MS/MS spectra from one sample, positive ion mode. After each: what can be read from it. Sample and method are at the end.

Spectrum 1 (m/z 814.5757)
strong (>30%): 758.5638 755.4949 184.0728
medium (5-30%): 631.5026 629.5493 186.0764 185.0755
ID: Tentatively the lipid PC O-38:6 (C46H82NO7P, [M+Na]+). This ion alone may not settle the call. Retention time: 391 s.

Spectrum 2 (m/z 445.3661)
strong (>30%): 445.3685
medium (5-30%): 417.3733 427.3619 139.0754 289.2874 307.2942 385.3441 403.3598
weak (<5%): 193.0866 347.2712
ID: Ion formula C29H49O3+; adduct and structure open. A better scan would help confirm this. Retention time: 394 s.

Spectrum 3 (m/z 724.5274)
strong (>30%): 361.2745 [C23H37O3+] 724.5256 [precursor] 364.2619 [C18H39NO4P+] 583.5087 [C39H67O3+]
medium (5-30%): 484.2825 [C25H43NO6P+] 266.2846 [C18H36N+] 706.5167 [C41H73NO6P+] 279.2693 [C19H35O+] 203.1800 [C15H23+]
weak (<5%): 269.2256 [C20H29+]
ID: Tentatively the lipid PE O-36:5 (C41H74NO7P, [M+H]+). Retention time: 397 s.

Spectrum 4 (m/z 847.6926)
strong (>30%): 760.5855 [C42H83NO8P+]
medium (5-30%): 184.0730 [C5H15NO4P+]
ID: Probably PC 39:1, C47H92NO8P, as [M+NH4]+. A better scan would help confirm this. Retention time: 399 s.

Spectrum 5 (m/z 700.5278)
strong (>30%): 700.5273 [precursor] 337.2743 [C21H37O3+] 364.2620 [C18H39NO4P+]
medium (5-30%): 559.5093 [C37H67O3+] 460.2829 [C23H43NO6P+]
weak (<5%): 279.2685 [C19H35O+] 266.2847 [C18H36N+]
ID: Tentatively the lipid PE O-34:3 (C39H74NO7P, [M+H]+). Retention time: 400 s.

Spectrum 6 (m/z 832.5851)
strong (>30%): 832.5825 [precursor]
medium (5-30%): 649.5182 773.5081 [C43H75NaO8P+]
weak (<5%): 810.6005 184.0739 811.6042 627.5366 787.6057
ID: Ion C46H84NNaO8P+, likely [M+Na]+ of C46H84NO8P; structure open. A better scan would help confirm this. Retention time: 408 s.

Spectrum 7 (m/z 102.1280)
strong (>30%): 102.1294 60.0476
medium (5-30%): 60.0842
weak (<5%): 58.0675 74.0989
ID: Tentative composition C6H16N+. Retention time: 415 s.

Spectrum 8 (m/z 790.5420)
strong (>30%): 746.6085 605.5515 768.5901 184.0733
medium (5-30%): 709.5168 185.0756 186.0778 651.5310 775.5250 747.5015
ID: Tentative composition C45H77NO8P+. Retention time: 419 s.

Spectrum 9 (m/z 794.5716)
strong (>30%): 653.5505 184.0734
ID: Tentative composition C45H81NO8P+. Retention time: 420 s.

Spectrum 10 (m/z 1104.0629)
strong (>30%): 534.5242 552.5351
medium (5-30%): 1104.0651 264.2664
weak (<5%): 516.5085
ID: Tentative composition C70H139N2O6+. Much of the strong signal is not assigned to this ion. Retention time: 429 s.

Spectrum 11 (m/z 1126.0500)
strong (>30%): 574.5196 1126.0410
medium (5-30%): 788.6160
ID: Tentative composition C70H138N2NaO6+. This ion alone may not settle the call. Much of the strong signal is not assigned to this ion. Retention time: 429 s.

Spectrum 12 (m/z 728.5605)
strong (>30%): 728.5585 [precursor] 337.2744 [C21H37O3+] 392.2933 [C20H43NO4P+]
medium (5-30%): 587.5397 [C39H71O3+]
weak (<5%): 460.2817 [C23H43NO6P+] 339.2894 [C21H39O3+] 307.2996 [C21H39O+] 294.3156 [C20H40N+] 710.5482 [C41H77NO6P+]
ID: Tentatively the lipid PE O-36:3 (C41H78NO7P, [M+H]+). Retention time: 434 s.

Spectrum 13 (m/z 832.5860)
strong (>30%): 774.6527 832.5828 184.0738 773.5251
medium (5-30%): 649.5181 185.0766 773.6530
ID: Tentative composition C46H84NNaO8P+. A better scan would help confirm this. Retention time: 447 s.

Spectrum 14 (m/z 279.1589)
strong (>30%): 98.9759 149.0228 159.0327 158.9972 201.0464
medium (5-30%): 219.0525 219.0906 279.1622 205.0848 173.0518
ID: Reads as calcium adduct ion (CaC10H27N2O4+). Retention time: 450 s.

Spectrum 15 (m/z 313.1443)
strong (>30%): 149.0237 [C8H5O3+] 91.0554 [C7H7+] 313.1482 205.0853 [C12H13O3+]
weak (<5%): 269.0421
ID: [M+H]+ of C19H20O4; probably Benzyl butyl phthalate, CCCCOC(=O)c1ccccc1C(=O)OCc1ccccc1 or a near isomer. Likely class: Benzene and substituted derivatives. A better scan would help confirm this. Retention time: 451 s.
Candidates for C19H20O4 [M+H]+, with the chance of each: 80% Benzyl butyl phthalate, CCCCOC(=O)c1ccccc1C(=O)OCc1ccccc1; 20% other

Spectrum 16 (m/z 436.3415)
strong (>30%): 436.3420 [precursor] 391.2869 [C24H39O4+] 149.0241 [C8H5O3+]
medium (5-30%): 167.0352 [C8H7O4+] 279.1614 261.1522 71.0877
weak (<5%): 57.0768
ID: Ion formula C26H46NO4+; adduct and structure open. Likely class: Benzene and substituted derivatives. A better scan would help confirm this. Retention time: 451 s.
Candidates for C26H42O4 [M+NH4]+, with the chance of each: 38% Diisononyl phthalate, CC(C)CCCCCCOC(=O)c1ccccc1C(=O)OCCCCCCC(C)C; 4% Dinonyl phthalate, CCCCCCCCCOC(=O)c1ccccc1C(=O)OCCCCCCCCC; 4% Octyl decyl phthalate, CCCCCCCCCCOC(=O)c1ccccc1C(=O)OCCCCCCCC; 3% 2-octadecoxycarbonylbenzoic acid, CCCCCCCCCCCCCCCCCCOC(=O)c1ccccc1C(=O)O; 51% other

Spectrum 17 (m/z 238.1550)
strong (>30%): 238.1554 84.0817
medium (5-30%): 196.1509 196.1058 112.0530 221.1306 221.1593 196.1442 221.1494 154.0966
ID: Ion C12H20N3O2+, likely [M+H]+ of C12H19N3O2; structure open. Retention time: 453 s.

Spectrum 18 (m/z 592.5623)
strong (>30%): 574.5581 [C38H72NO2+] 262.2548 [C18H32N+] 592.5614 [precursor]
medium (5-30%): 556.5422 280.2593 534.3445
weak (<5%): 544.5557 264.2642
ID: Tentatively the lipid Cer 38:2;O2 (C38H73NO3, [M+H]+). Retention time: 453 s.

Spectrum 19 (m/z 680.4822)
strong (>30%): 663.4525 [C42H64O4P+] 607.3914 [C38H56O4P+]
medium (5-30%): 551.3291 [C34H48O4P+] 495.2663 [C30H40O4P+] 680.4800 [precursor] 439.2045 [C26H32O4P+]
ID: Likely Tris(2,4-di-tert-butylphenyl)phosphate, CC(C)(C)c1ccc(OP(=O)(Oc2ccc(C(C)(C)C)cc2C(C)(C)C)Oc2ccc(C(C)(C)C)cc2C(C)(C)C)c(C(C)(C)C)c1 (C42H63O4P, [M+NH4]+). Likely class: Organic phosphoric acids and derivatives. Retention time: 454 s.
Candidates for C42H63O4P [M+NH4]+, with the chance of each: 73% Tris(2,4-di-tert-butylphenyl)phosphate, CC(C)(C)c1ccc(OP(=O)(Oc2ccc(C(C)(C)C)cc2C(C)(C)C)Oc2ccc(C(C)(C)C)cc2C(C)(C)C)c(C(C)(C)C)c1; 4% tris(3,5-ditert-butylphenyl) phosphate, CC(C)(C)c1cc(OP(=O)(Oc2cc(C(C)(C)C)cc(C(C)(C)C)c2)Oc2cc(C(C)(C)C)cc(C(C)(C)C)c2)cc(C(C)(C)C)c1; 23% other

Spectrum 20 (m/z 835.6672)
strong (>30%): 835.6661 [precursor]
medium (5-30%): 776.5942 [C44H84NNaO6P+] 652.6005 [C42H79NNaO2+]
ID: Lipid SM 42:2;O2 (C47H93N2O6P, [M+Na]+); chains and positions are not fixed. Retention time: 457 s.

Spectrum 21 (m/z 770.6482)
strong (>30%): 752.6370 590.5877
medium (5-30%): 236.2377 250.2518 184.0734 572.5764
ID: Tentative composition C45H88NO8+. Retention time: 458 s.

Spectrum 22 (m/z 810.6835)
strong (>30%): 792.6710 [C48H90NO7+] 630.6185 [C42H80NO2+]
medium (5-30%): 184.0735 [C9H12O4+•] 264.2685 [C18H34N+] 612.6072 [C42H78NO+] 751.5737 648.6263
weak (<5%): 627.5900
ID: Tentatively the lipid HexCer 42:2;O2 (C48H91NO8, [M+H]+). Retention time: 475 s.

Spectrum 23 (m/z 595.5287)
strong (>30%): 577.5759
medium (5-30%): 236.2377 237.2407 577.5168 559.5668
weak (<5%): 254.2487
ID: Tentative composition C37H71O5+. Much of the strong signal is not assigned to this ion. Retention time: 479 s.

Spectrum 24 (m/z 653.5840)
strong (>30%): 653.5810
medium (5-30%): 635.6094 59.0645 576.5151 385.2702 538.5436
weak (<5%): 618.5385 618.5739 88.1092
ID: Likely inorganic or metal-containing ion. Retention time: 482 s.

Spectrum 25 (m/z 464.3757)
strong (>30%): 74.0974 [C4H12N+] 464.3759 [precursor]
medium (5-30%): 431.0981 447.3539 447.1075 434.3237 343.0120 88.1132 [C5H14N+] 335.1728 434.3403
ID: Tentative composition C28H50NO4+. A better scan would help confirm this. Retention time: 483 s.

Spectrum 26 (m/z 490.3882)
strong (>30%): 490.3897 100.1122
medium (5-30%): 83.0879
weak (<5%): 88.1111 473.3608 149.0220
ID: Fragments with one fitting formula: 100.1122 C6H14N+. No confident formula. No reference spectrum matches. Retention time: 484 s.

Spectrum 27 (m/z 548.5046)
strong (>30%): 475.4168 [C31H55O3+] 419.3539 [C27H47O3+] 548.5059 [precursor] 149.0592 [C9H9O2+]
medium (5-30%): 167.0704 [C9H11O3+] 107.0487 [C7H7O+] 531.4792 [C35H63O3+] 163.1117 [C11H15O+]
weak (<5%): 205.1212
ID: [M+NH4]+ of C35H62O3; probably Irganox 1076, CCCCCCCCCCCCCCCCCCOC(=O)CCc1cc(C(C)(C)C)c(O)c(C(C)(C)C)c1 or a near isomer. Likely class: Fatty Acyls. Retention time: 486 s.
Candidates for C35H62O3 [M+NH4]+, with the chance of each: 39% Irganox 1076, CCCCCCCCCCCCCCCCCCOC(=O)CCc1cc(C(C)(C)C)c(O)c(C(C)(C)C)c1; 3% octadecyl 3-(2,3-ditert-butyl-4-hydroxyphenyl)propanoate, CCCCCCCCCCCCCCCCCCOC(=O)CCc1ccc(O)c(C(C)(C)C)c1C(C)(C)C; 58% other

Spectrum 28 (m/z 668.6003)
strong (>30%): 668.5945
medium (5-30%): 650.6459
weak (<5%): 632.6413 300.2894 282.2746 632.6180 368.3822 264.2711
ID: Tentative composition C41H80NO5+. The selected precursor is its M+2 isotope peak. Retention time: 486 s.

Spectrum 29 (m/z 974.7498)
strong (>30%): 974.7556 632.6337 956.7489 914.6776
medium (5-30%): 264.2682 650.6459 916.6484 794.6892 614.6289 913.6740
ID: Tentative composition C54H104NO13+. A better scan would help confirm this. Retention time: 488 s.

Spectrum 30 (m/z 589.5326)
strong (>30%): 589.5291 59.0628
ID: Tentative composition C37H69N2O3+. This ion alone may not settle the call. Retention time: 489 s.

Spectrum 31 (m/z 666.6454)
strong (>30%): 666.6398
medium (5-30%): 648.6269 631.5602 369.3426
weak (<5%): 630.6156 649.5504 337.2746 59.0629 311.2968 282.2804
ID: Likely inorganic or metal-containing ion. A better scan would help confirm this. Retention time: 497 s.

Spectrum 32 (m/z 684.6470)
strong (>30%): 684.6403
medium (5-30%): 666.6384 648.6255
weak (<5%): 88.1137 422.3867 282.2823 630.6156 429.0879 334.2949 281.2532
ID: Neutral losses: H2O to 666.6384, 2 H2O to 648.6255. No confident formula. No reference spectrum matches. Retention time: 502 s.

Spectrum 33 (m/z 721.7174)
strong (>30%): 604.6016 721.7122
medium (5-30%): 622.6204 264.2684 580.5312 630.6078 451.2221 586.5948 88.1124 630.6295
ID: Fragments with one fitting formula: 88.1124 C5H14N+. Tentative formulas, best first: C46H93N2O3+ 0.20. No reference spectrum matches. Retention time: 502 s.

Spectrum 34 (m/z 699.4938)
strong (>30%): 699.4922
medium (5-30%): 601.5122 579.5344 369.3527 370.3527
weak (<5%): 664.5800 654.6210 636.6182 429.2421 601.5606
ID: Ion formula C37H73NaO8P+; adduct and structure open. A better scan would help confirm this. Retention time: 505 s.

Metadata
Organism: Homo sapiens
Study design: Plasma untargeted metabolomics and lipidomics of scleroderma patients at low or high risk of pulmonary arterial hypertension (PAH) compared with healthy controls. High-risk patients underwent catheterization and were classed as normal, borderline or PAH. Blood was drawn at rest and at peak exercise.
Sample: material: plasma; clinical group: healthy control; method: reversed-phase LC-MS, positive mode, QTOF; treatment: rest
Data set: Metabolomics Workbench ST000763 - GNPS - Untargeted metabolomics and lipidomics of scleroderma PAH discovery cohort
